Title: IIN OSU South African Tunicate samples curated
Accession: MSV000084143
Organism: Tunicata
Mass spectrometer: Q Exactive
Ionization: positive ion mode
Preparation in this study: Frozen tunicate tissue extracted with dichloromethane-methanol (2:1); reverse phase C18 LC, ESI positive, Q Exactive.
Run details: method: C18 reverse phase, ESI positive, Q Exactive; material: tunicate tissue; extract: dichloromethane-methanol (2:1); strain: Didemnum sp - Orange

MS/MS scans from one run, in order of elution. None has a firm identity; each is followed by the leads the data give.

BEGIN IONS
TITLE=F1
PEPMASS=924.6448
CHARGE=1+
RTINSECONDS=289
83.086 23
85.101 182 C6H13+
87.044 201 C4H7O2+
89.060 999 C4H9O2+
99.117 25
117.091 86 C6H13O2+
131.070 55 C6H11O3+
133.086 503
141.164 34
161.117 20
175.096 36
177.112 158
221.138 31
924.644 23 precursor
END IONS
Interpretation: [M+NH4]+ of C44H90O18; a weak lead is CCCCCCCCCCOCCOCCOCCOCCOCCOCCOCCOCCOCCOCCOCCOCCOCCOCCOCCOCCOCCO or something close to it.
Possible structures for C44H90O18 [M+NH4]+ (probability): CCCCCCCCCCOCCOCCOCCOCCOCCOCCOCCOCCOCCOCCOCCOCCOCCOCCOCCOCCOCCO 0.41; none of these 0.59

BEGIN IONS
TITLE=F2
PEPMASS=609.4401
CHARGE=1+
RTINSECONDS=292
79.054 30
86.096 31
93.070 51 C7H9+
120.081 36
121.101 32
128.107 147 C7H14NO+
142.123 612 C8H16NO+
149.096 40
154.123 22
156.138 52 C9H18NO+
268.169 34
286.249 248 C15H32N3O2+
312.264 32
314.280 999 C17H36N3O2+
END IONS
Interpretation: Best ion formula, uncertain: C36H57N4O4+.

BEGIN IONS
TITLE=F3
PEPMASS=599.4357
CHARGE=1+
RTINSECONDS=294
85.101 160 C6H13+
87.044 88 C4H7O2+
89.060 999 C4H9O2+
99.117 21
107.070 22
117.091 39
128.107 22
131.070 22
133.086 531
141.164 29
177.112 132
184.073 24
221.138 19
300.264 36
END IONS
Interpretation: [M+H]+ of C30H62O11; a weak lead is CCCCCCCCCCOCCOCCOCCOCCOCCOCCOCCOCCOCCOCCO or something close to it. Class: Organooxygen compounds.
Possible structures for C30H62O11 [M+H]+ (probability): CCCCCCCCCCOCCOCCOCCOCCOCCOCCOCCOCCOCCOCCO 0.59; CCCCCCC(CCC)OCCOCCOCCOCCOCCOCCOCCOCCOCCOCCO 0.03; none of these 0.38
